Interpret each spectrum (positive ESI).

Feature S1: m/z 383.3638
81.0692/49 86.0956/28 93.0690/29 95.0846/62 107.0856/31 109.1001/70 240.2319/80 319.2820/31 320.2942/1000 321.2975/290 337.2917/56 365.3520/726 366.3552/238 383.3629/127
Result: Tentatively N-[3-(dimethylamino)propyl]-12-hydroxyoctadec-9-enamide, CCCCCCC(O)CC=CCCCCCCCC(=O)NCCCN(C)C or a related isomer (C23H46N2O2, [M+H]+). Class: Fatty Acyls. (p = 0.50). Retention 4.6 min.
Peak formulas, by exact mass: 81.0692 C6H9+; 95.0846 C7H11+; 240.2319 C15H30NO+; 320.2942 C21H38NO+ (C2H9NO lost); 365.3520 C23H45N2O+ (H2O lost); 383.3629 C23H47N2O2+ precursor
Chance of each structure for C23H46N2O2 [M+H]+: N-[3-(dimethylamino)propyl]-12-hydroxyoctadec-9-enamide, CCCCCCC(O)CC=CCCCCCCCC(=O)NCCCN(C)C: 40%; other: 60%

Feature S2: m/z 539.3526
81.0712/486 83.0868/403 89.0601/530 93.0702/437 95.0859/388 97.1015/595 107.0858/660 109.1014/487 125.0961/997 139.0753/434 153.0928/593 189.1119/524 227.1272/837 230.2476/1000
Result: Fragments with one fitting formula: 125.0961 C8H13O+, 109.1014 C8H13+, 107.0858 C8H11+, 97.1015 C7H13+, 95.0859 C7H11+, 93.0702 C7H9+, 89.0601 C4H9O2+. Tentative formulas, best first: C25H51N2O10+, score 0.50. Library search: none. Retention 4.6 min.

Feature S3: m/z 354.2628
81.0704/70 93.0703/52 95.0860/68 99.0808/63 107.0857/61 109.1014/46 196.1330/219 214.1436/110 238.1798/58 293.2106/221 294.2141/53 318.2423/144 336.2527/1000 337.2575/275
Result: A weak lead: NAE 18:3;O2, C20H35NO4, [M+H]+. (p = 0.75). Retention 4.6 min.
Peak formulas, by exact mass: 81.0704 C6H9+; 93.0703 C7H9+; 95.0860 C7H11+; 99.0808 C6H11O+; 107.0857 C8H11+; 109.1014 C8H13+; 196.1330 C11H18NO2+; 214.1436 C11H20NO3+; 238.1798 C14H24NO2+; 293.2106 C18H29O3+ (C2H7NO lost); 318.2423 C20H32NO2+ (2 H2O lost); 336.2527 C20H34NO3+ (H2O lost)

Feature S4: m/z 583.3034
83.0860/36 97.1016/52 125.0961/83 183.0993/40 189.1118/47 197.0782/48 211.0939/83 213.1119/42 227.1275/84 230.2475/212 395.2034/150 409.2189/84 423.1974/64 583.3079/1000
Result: Fragments with one fitting formula: 125.0961 C8H13O+, 97.1016 C7H13+, 83.0860 C6H11+. Formula: undetermined. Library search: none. Retention 4.6 min.

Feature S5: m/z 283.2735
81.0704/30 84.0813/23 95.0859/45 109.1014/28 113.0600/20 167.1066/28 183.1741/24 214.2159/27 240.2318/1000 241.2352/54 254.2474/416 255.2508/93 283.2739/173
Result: Best ion formula, uncertain: C17H35N2O+. Another ion of the same compound would help confirm this. (p = 0.77). Retention 4.7 min.
Peak formulas, by exact mass: 95.0859 C7H11+; 240.2318 C15H30NO+ (C2H5N lost); 254.2474 C16H32NO+ (CH3N lost); 283.2739 C17H35N2O+ precursor

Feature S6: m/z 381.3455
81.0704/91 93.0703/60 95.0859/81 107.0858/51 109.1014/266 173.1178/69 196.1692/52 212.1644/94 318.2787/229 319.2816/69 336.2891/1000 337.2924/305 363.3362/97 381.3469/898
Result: Losses from the precursor: C2H7N to 336.2891. Fragments with one fitting formula: 173.1178 C9H17O3+, 109.1014 C8H13+, 107.0858 C8H11+, 95.0859 C7H11+, 93.0703 C7H9+, 81.0704 C6H9+. Formula: undetermined. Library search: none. Retention 4.7 min.

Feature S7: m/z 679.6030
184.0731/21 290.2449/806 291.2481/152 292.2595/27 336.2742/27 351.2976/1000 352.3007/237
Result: Best ion formula, uncertain: C38H80N4NaO4+. Another ion of the same compound would help confirm this. (p = 0.74). Retention 4.8 min.

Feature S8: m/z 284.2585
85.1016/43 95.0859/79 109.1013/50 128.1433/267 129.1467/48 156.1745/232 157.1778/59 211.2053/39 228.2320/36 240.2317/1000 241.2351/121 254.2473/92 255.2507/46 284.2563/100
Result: Best ion formula, uncertain: C17H34NO2+. (p = 0.86). Retention 4.9 min.
Peak formulas, by exact mass: 85.1016 C6H13+; 95.0859 C7H11+; 109.1013 C8H13+; 128.1433 C8H18N+; 156.1745 C10H22N+; 240.2317 C15H30NO+ (C2H4O lost); 254.2473 C16H32NO+ (CH2O lost); 284.2563 C17H34NO2+ precursor

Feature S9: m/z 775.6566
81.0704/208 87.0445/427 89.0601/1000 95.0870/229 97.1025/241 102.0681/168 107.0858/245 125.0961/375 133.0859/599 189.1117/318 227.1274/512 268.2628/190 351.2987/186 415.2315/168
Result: Fragments with one fitting formula: 133.0859 C6H13O3+, 125.0961 C8H13O+, 107.0858 C8H11+, 89.0601 C4H9O2+, 87.0445 C4H7O2+, 81.0704 C6H9+. Formula: undetermined. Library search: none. Retention 4.9 min.

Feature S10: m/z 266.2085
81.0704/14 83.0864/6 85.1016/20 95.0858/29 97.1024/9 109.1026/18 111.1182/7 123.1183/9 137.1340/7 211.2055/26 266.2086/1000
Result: Tentatively N-lauroylethanolamine, CCCCCCCCCCCC(=O)NCCO or a related isomer (C14H29NO2, [M+Na]+). Another ion of the same compound would help confirm this. (p = 0.60). Retention 4.9 min.
Peak formulas, by exact mass: 81.0704 C6H9+; 83.0864 C6H11+; 85.1016 C6H13+; 95.0858 C7H11+; 211.2055 C14H27O+ (H2NNaO lost); 266.2086 C14H29NNaO2+ precursor

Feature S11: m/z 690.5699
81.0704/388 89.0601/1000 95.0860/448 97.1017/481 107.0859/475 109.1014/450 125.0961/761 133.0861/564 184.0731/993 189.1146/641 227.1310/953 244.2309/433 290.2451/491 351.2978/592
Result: Fragments with one fitting formula: 133.0861 C6H13O3+, 125.0961 C8H13O+, 109.1014 C8H13+, 107.0859 C8H11+, 97.1017 C7H13+, 95.0860 C7H11+, 89.0601 C4H9O2+, 81.0704 C6H9+. Formula: undetermined. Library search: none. Retention 4.9 min.

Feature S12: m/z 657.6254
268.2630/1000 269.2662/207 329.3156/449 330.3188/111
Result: Best ion formula, uncertain: C38H81N4O4+. Class: Fatty Acyls. (p = 0.82). Retention 5.0 min.
Peak formulas, by exact mass: 268.2630 C17H34NO+; 329.3156 C19H41N2O2+
Chance of each structure for C19H40N2O2 [2M+H]+: N,N-dimethyl-3-(tetradecanoylamino)propan-1-amine oxide, CCCCCCCCCCCCCC(=O)NCCC[N+](C)(C)[O-]: 30%; other: 70%

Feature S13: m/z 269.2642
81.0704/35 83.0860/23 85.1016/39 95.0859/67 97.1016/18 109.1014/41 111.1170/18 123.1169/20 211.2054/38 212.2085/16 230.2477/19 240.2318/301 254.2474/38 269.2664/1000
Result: Formula: undetermined. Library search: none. Retention 5.0 min.

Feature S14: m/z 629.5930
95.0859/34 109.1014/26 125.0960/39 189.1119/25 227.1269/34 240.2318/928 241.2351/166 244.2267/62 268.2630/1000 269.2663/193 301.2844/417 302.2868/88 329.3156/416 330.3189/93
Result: Best ion formula, uncertain: C36H77N4O4+. Another ion of the same compound would help confirm this. (p = 0.61). Retention 5.0 min.
Peak formulas, by exact mass: 240.2318 C15H30NO+; 244.2267 C14H30NO2+; 268.2630 C17H34NO+; 301.2844 C17H37N2O2+; 329.3156 C19H41N2O2+

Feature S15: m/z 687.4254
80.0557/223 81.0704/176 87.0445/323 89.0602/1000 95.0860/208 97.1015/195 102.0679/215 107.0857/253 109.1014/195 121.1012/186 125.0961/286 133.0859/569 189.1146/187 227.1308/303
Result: Fragments with one fitting formula: 133.0859 C6H13O3+, 125.0961 C8H13O+, 121.1012 C9H13+, 109.1014 C8H13+, 107.0857 C8H11+, 97.1015 C7H13+, 95.0860 C7H11+, 89.0602 C4H9O2+, 87.0445 C4H7O2+, 81.0704 C6H9+. Formula: undetermined. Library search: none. Retention 5.0 min.

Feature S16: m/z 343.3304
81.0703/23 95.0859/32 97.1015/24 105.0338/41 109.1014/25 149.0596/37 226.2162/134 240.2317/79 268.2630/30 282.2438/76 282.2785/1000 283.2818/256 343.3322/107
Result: Likely formula C20H42N2O2 ([M+H]+, ion C20H43N2O2+). (p = 0.93). Retention 5.1 min.
Peak formulas, by exact mass: 226.2162 C14H28NO+; 240.2317 C15H30NO+; 282.2785 C18H36NO+ (C2H7NO lost); 343.3322 C20H43N2O2+ precursor
Chance of each structure for C20H42N2O2 [M+H]+: N-[2-(2-hydroxyethylamino)ethyl]hexadecanamide, CCCCCCCCCCCCCCCC(=O)NCCNCCO: 30%; CCCCCCCCCCCCCCCC(=O)N(CCN)CCO (in silico): 9%; other: 61%

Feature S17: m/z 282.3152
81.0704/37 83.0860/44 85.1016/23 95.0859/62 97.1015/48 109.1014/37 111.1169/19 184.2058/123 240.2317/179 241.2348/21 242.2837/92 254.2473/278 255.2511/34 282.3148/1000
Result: Best ion formula, uncertain: C19H40N+. Retention 5.1 min.

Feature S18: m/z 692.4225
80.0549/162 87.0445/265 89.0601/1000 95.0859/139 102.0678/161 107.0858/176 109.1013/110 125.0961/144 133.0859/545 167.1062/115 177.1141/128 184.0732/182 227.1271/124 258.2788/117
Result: Fragments with one fitting formula: 133.0859 C6H13O3+, 125.0961 C8H13O+, 109.1013 C8H13+, 107.0858 C8H11+, 95.0859 C7H11+, 89.0601 C4H9O2+, 87.0445 C4H7O2+. Tentative formulas, best first: C34H62NO13+, score 0.09. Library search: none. Retention 5.1 min.

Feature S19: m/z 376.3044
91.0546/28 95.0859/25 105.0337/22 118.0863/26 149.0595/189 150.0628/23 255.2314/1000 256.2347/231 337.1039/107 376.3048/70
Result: Tentative formulas, best first: C20H42NO5+, score 0.46. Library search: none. Retention 5.1 min.

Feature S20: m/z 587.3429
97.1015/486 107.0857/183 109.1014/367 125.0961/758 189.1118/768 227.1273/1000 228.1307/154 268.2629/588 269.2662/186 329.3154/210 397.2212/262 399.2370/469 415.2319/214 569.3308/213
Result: Best ion formula, uncertain: C30H51O11+. Retention 5.1 min.
Peak formulas, by exact mass: 97.1015 C7H13+; 107.0857 C8H11+; 109.1014 C8H13+; 125.0961 C8H13O+; 189.1118 C9H17O4+; 227.1273 C12H19O4+; 397.2212 C21H33O7+; 399.2370 C21H35O7+; 415.2319 C21H35O8+; 569.3308 C30H49O10+ (H2O lost)

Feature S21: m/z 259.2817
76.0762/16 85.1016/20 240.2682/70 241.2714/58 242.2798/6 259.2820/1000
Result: Losses from the precursor: H2O to 241.2714. Formula: undetermined. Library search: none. Retention 5.1 min.

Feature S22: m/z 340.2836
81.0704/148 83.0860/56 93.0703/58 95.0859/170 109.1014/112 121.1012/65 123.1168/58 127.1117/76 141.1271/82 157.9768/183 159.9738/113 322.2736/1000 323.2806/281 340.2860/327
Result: Likely the lipid NAE 18:2;O (C20H37NO3, [M+H]+). (p = 0.73). Retention 5.1 min.
Peak formulas, by exact mass: 81.0704 C6H9+; 83.0860 C6H11+; 93.0703 C7H9+; 95.0859 C7H11+; 109.1014 C8H13+; 121.1012 C9H13+; 123.1168 C9H15+; 127.1117 C8H15O+; 141.1271 C9H17O+; 322.2736 C20H36NO2+ (H2O lost); 340.2860 C20H38NO3+ precursor

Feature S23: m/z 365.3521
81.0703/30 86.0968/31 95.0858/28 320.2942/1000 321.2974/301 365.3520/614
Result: [M+H]+ of C23H44N2O; probably N-[3-(dimethylamino)propyl]octadeca-9,12-dienamide, CCCCCC=CCC=CCCCCCCCC(=O)NCCCN(C)C or a near isomer. Class: Fatty Acyls. (p = 0.72). Retention 5.1 min.
Peak formulas, by exact mass: 320.2942 C21H38NO+ (C2H7N lost); 365.3520 C23H45N2O+ precursor
Chance of each structure for C23H44N2O [M+H]+: N-[3-(dimethylamino)propyl]octadeca-9,12-dienamide, CCCCCC=CCC=CCCCCCCCC(=O)NCCCN(C)C: 72%; other: 28%

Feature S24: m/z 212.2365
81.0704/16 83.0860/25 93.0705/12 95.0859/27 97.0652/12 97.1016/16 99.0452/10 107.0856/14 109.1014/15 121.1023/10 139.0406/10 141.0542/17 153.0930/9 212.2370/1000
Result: Best ion formula, uncertain: C14H30N+. Possibly formed in the source. Retention 5.1 min.

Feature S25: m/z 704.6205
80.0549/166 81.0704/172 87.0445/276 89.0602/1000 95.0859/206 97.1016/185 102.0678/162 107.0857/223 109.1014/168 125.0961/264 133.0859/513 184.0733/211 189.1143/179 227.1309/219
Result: Fragments with one fitting formula: 133.0859 C6H13O3+, 125.0961 C8H13O+, 109.1014 C8H13+, 107.0857 C8H11+, 97.1016 C7H13+, 95.0859 C7H11+, 89.0602 C4H9O2+, 87.0445 C4H7O2+, 81.0704 C6H9+. Formula: undetermined. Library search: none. Retention 5.1 min.

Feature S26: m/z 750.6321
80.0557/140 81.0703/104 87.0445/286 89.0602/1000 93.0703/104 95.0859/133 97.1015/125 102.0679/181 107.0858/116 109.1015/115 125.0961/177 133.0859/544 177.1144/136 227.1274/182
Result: Fragments with one fitting formula: 133.0859 C6H13O3+, 125.0961 C8H13O+, 109.1015 C8H13+, 107.0858 C8H11+, 97.1015 C7H13+, 95.0859 C7H11+, 93.0703 C7H9+, 89.0602 C4H9O2+, 87.0445 C4H7O2+, 81.0703 C6H9+. Formula: undetermined. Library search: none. Retention 5.2 min.

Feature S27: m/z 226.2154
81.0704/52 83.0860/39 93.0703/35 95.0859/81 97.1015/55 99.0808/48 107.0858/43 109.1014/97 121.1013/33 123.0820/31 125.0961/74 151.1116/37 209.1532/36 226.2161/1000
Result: Best ion formula, uncertain: C14H28NO+. Possibly formed in the source. (p = 0.75). Retention 5.2 min.
Peak formulas, by exact mass: 81.0704 C6H9+; 83.0860 C6H11+; 93.0703 C7H9+; 95.0859 C7H11+; 97.1015 C7H13+; 99.0808 C6H11O+; 107.0858 C8H11+; 109.1014 C8H13+; 121.1013 C9H13+; 125.0961 C8H13O+; 226.2161 C14H28NO+ precursor

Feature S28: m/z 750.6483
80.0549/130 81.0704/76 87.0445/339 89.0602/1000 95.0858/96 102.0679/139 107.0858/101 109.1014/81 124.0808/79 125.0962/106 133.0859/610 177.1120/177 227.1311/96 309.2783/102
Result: Fragments with one fitting formula: 133.0859 C6H13O3+, 125.0962 C8H13O+, 109.1014 C8H13+, 107.0858 C8H11+, 95.0858 C7H11+, 89.0602 C4H9O2+, 87.0445 C4H7O2+, 81.0704 C6H9+. Formula: undetermined. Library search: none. Retention 5.2 min.

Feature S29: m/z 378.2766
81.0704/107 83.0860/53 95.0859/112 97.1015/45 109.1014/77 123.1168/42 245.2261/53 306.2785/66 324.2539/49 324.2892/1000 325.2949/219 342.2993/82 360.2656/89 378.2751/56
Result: Best ion formula, uncertain: C21H41KNO2+. Another ion of the same compound would help confirm this. (p = 0.83). Retention 5.2 min.
Peak formulas, by exact mass: 81.0704 C6H9+; 83.0860 C6H11+; 95.0859 C7H11+; 97.1015 C7H13+; 109.1014 C8H13+; 123.1168 C9H15+; 245.2261 C18H29+; 306.2785 C20H36NO+ (CH5KO lost); 324.2892 C20H38NO2+ (CH3K lost); 360.2656 C21H39KNO+ (H2O lost); 378.2751 C21H41KNO2+ precursor

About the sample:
Source given for the study: environmental samples
Acquired on: Q Exactive
Study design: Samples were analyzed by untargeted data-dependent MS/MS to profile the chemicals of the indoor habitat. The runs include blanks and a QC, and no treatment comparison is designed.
Setting: roommates apartment
Material: surface swab
Extract: 50% ethanol swab
Dataset: MS Human Habitat Group 4
MassIVE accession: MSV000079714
